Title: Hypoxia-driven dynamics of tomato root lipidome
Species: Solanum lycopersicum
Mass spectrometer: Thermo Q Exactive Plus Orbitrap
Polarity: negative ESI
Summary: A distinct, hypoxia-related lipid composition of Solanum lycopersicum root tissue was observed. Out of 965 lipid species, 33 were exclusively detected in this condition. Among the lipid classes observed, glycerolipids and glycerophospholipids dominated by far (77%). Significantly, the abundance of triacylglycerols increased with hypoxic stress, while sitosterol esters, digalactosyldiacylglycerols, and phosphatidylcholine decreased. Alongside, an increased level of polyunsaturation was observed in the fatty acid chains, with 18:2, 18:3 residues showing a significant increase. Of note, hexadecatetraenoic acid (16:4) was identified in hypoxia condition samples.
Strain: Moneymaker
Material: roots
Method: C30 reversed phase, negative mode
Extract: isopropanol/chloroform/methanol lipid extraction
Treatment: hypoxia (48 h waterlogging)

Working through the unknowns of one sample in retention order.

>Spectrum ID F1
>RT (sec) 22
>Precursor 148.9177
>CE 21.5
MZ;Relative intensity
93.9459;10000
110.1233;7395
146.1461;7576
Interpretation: Reads as inorganic or metal-containing ion. This scan alone may not settle the call.

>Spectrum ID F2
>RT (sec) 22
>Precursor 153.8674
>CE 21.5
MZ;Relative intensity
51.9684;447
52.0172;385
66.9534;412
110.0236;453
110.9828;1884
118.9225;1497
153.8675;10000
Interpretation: Reads as inorganic or metal-containing ion.

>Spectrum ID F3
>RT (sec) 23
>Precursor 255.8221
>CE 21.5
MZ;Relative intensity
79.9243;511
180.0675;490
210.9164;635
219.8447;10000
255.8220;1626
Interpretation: Reads as inorganic or metal-containing ion.

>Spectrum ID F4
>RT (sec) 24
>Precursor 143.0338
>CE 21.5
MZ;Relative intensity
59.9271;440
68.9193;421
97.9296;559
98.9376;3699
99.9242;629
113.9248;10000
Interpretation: Reads as inorganic or metal-containing ion. The spectrum may be mixed.

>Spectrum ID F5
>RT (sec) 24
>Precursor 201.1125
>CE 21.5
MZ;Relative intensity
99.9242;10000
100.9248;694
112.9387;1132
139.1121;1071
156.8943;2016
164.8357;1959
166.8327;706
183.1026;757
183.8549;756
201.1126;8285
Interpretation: Reads as inorganic or metal-containing ion. This scan alone may not settle the call. The spectrum may be mixed.

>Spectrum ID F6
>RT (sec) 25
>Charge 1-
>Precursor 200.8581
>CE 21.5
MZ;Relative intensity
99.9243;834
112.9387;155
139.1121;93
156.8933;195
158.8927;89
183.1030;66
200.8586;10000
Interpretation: Reads as inorganic or metal-containing ion.

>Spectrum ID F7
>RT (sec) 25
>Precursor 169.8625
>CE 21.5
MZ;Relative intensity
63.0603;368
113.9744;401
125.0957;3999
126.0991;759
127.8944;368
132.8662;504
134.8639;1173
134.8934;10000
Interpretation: Reads as inorganic or metal-containing ion.

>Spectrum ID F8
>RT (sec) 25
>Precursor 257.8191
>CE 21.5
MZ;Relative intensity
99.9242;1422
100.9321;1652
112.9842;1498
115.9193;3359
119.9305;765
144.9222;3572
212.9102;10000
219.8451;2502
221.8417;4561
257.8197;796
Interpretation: Reads as inorganic or metal-containing ion. The spectrum may be mixed.
